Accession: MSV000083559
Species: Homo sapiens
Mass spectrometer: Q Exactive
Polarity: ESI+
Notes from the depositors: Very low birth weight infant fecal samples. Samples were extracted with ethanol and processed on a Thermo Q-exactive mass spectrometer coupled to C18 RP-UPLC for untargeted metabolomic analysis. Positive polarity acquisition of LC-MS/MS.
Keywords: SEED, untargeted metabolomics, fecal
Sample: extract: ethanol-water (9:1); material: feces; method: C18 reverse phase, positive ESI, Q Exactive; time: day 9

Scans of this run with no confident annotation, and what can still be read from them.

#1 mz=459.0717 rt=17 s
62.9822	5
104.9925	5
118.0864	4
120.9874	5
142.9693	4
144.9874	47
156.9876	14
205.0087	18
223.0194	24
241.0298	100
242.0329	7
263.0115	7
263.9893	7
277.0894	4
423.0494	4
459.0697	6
Tentative formulas, best first: C17H19N2O11S+, score 0.15.

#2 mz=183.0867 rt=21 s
57.0341	18	C3H5O+ (C3H10O5 lost)
61.0289	14	C2H5O2+ (C4H10O4 lost)
69.0339	100	C4H5O+ (C2H10O5 lost)
71.0495	11	C4H7O+ (C2H8O5 lost)
75.0444	10	C3H7O2+ (C3H8O4 lost)
83.0494	27	C5H7O+ (CH8O5 lost)
85.0286	22	C4H5O2+ (C2H10O4 lost)
87.0443	17	C4H7O2+ (C2H8O4 lost)
99.0442	18	C5H7O2+ (CH8O4 lost)
111.0442	17	C6H7O2+ (H8O4 lost)
113.9639	18
114.0663	42
123.0442	11
129.0547	15	C6H9O3+ (3 H2O lost)
136.0759	26
147.0652	11	C6H11O4+ (2 H2O lost)
152.0819	8
165.0547	10
Tentatively Mannitol, OCC(O)C(O)C(O)C(O)CO or a related isomer (C6H14O6, [M+H]+).
Candidates for C6H14O6 [M+H]+, with the chance of each: 0.56 Mannitol, OCC(O)C(O)C(O)C(O)CO | 0.08 3-[(1S)-1,2-dihydroxyethoxy]butane-1,2,4-triol, OCC(O)OC(CO)C(O)CO | 0.04 2-(hydroxymethyl)pentane-1,2,3,4,5-pentol, OCC(O)C(O)C(O)(CO)CO | 0.04 hexane-1,1,2,4,5,6-hexol, OCC(O)C(O)CC(O)C(O)O | 0.28 not listed

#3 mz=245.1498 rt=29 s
75.0444	3
86.0603	9	C4H8NO+ (C7H13NO3 lost)
86.0967	57	C5H12N+ (C6H9NO4 lost)
87.0999	3
99.0442	4	C5H7O2+ (C6H14N2O2 lost)
125.0599	3
132.0657	100	C5H10NO3+ (C6H11NO lost)
133.0692	6
153.0549	9	C8H9O3+ (C3H12N2O lost)
181.0975	12	C9H13N2O2+ (C2H8O2 lost)
187.0301	5
213.0857	12
245.1501	12	C11H21N2O4+ (precursor)
Tentatively CC(C)CC(N)C(=O)N1CC(O)CC1C(=O)O or a related isomer (C11H20N2O4, [M+H]+). Likely class: Carboxylic acids and derivatives.
Candidates for C11H20N2O4 [M+H]+, with the chance of each: 0.68 CC(C)CC(N)C(=O)N1CC(O)CC1C(=O)O | 0.13 isoleucyl-hydroxyproline, CCC(C)C(N)C(=O)N1CC(O)CC1C(=O)O | 0.19 not listed

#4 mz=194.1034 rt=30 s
58.0657	6	C3H8N+ (C4H8O5 lost)
87.0443	8	C4H7O2+ (C3H9NO3 lost)
89.0599	44	C4H9O2+ (C3H7NO3 lost)
107.0494	3
108.0809	6
124.0506	5
131.0017	4
133.0860	10	C6H13O3+ (CH3NO2 lost)
135.0442	18
149.0124	14
152.0708	3
163.0390	3
164.9847	15
167.0226	3
167.0568	3
177.0072	5
177.1017	3
194.1039	100	C7H16NO5+ (precursor)
Tentative composition C7H16NO5+. A better scan would help confirm this.
Candidates for C7H15NO5 [M+H]+, with the chance of each: 0.13 3-amino-6-(hydroxymethyl)-4-methoxyoxane-2,5-diol, COC1C(N)C(O)OC(CO)C1O | 0.11 2-amino-3,5,6-trihydroxy-4-methoxyhexanal, COC(C(O)CO)C(O)C(N)C=O | 0.03 3-amino-6-(hydroxymethyl)-5-methoxyoxane-2,4-diol, COC1C(CO)OC(O)C(N)C1O | 0.73 not listed

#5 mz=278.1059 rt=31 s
70.0656	20	C4H8N+
81.0703	15	C6H9+ (C5H11NO5S lost)
84.0447	14	C4H6NO+ (C7H14O4S lost)
85.0285	10	C4H5O2+ (C7H15NO3S lost)
88.0396	72	C3H6NO2+ (C8H14O3S lost)
99.0443	7	C5H7O2+ (C6H13NO3S lost)
112.0393	8	C5H6NO2+ (C6H14O3S lost)
122.0271	11	C3H8NO2S+ (C8H12O3 lost)
130.0501	100	C5H8NO3+ (C6H12O2S lost)
131.0536	7
149.0239	19	C8H5O3+ (C3H15NO2S lost)
158.0602	12	C10H8NO+ (CH12O4S lost)
161.0189	20
162.0222	41	C5H8NO3S+ (C6H12O2 lost)
164.9848	18	C4H5O5S+ (C7H15N lost)
217.0946	9
251.0717	8
278.1045	12	C11H20NO5S+ (precursor)
C11H20NO5S+; most likely C11H19NO5S as [M+H]+. No structure assigned. Likely class: Carboxylic acids and derivatives.

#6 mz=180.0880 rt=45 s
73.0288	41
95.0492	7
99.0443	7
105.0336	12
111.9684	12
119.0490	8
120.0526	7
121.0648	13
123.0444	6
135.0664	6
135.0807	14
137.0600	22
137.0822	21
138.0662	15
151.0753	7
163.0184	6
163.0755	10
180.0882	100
Tentative composition C6H14NO5+. The call may need more than this one scan.

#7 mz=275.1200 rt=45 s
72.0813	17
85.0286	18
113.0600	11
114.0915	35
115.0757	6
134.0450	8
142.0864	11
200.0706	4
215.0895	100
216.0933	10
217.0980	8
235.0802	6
Small ions: 72.0813 C4H10N+.

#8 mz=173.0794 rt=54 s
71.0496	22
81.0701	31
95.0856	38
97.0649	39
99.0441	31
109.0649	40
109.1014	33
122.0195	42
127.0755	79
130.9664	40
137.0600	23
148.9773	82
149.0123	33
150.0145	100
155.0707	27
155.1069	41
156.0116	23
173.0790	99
Tentative composition C6H14NaO4+. The call may need more than this one scan. Some main peaks are unassigned, so the spectrum may be mixed.

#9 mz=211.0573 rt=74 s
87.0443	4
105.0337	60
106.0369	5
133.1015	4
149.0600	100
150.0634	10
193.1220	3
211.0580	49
Ion formula C8H12NaO5+; adduct and structure open. Another ion of the same compound would help confirm this.

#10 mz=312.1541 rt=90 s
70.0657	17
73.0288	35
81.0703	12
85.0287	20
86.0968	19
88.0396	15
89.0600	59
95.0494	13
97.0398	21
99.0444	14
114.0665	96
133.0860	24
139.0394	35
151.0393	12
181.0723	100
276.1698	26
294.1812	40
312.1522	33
Small ions: 97.0398 C4H5N2O+, 89.0600 C4H9O2+, 88.0396 C3H6NO2+, 86.0968 C5H12N+, 85.0287 C4H5O2+, 81.0703 C6H9+, 73.0288 C3H5O2+, 70.0657 C4H8N+.

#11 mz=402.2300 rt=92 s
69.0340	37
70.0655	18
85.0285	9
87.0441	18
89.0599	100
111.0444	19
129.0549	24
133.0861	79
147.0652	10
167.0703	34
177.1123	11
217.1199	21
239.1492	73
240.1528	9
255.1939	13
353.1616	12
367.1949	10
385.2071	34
Small ions: 89.0599 C4H9O2+, 87.0441 C4H7O2+, 85.0285 C4H5O2+, 70.0655 C4H8N+, 69.0340 C4H5O+.

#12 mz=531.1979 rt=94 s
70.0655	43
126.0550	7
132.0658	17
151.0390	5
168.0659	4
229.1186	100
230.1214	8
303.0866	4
Small ions: 132.0658 C5H10NO3+, 70.0655 C4H8N+.

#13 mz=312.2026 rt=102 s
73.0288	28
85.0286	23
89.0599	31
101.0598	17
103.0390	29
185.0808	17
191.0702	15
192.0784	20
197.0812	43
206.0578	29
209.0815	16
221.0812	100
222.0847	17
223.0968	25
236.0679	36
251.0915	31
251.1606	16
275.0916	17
Ion formula C13H30NO7+; adduct and structure open. A better scan would help confirm this. Some main peaks are unassigned, so the spectrum may be mixed.

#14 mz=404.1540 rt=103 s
60.0814	3
85.0286	14	C4H5O2+
87.0443	61	C4H7O2+
89.0599	9	C4H9O2+
113.0600	7	C6H9O2+
131.0704	8	C6H11O3+
133.0862	6	C6H13O3+
145.0497	4	C6H9O4+
147.0444	4
157.0862	3
165.0911	4
175.0392	22	C10H7O3+
175.0969	6	C8H15O4+
180.0871	4	C6H14NO5+
207.0655	100	C11H11O4+ (C6H15NO6 lost)
208.0688	12
225.0762	34	C11H13O5+ (C6H13NO5 lost)
226.0799	4
Tentatively Sinapic acid O-glucoside, COc1cc(C=CC(=O)O)cc(OC)c1OC1OC(CO)C(O)C(O)C1O or a related isomer (C17H22O10, [M+NH4]+). Likely class: Organooxygen compounds.
Candidates for C17H22O10 [M+NH4]+, with the chance of each: 0.44 Sinapic acid O-glucoside, COc1cc(C=CC(=O)O)cc(OC)c1OC1OC(CO)C(O)C(O)C1O | 0.40 Sinapoylhexoside, COc1cc(C=CC(=O)OC2OC(CO)C(O)C(O)C2O)cc(OC)c1O | 0.16 not listed

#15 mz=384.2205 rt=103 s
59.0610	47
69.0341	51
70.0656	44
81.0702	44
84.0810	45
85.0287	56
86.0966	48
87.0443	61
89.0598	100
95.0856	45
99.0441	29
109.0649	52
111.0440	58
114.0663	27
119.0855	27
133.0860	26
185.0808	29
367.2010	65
Small ions: 119.0855 C9H11+, 95.0856 C7H11+, 89.0598 C4H9O2+, 87.0443 C4H7O2+, 86.0966 C5H12N+, 85.0287 C4H5O2+, 84.0810 C5H10N+, 81.0702 C6H9+, 70.0656 C4H8N+, 69.0341 C4H5O+, 59.0610 C2H7N2+.
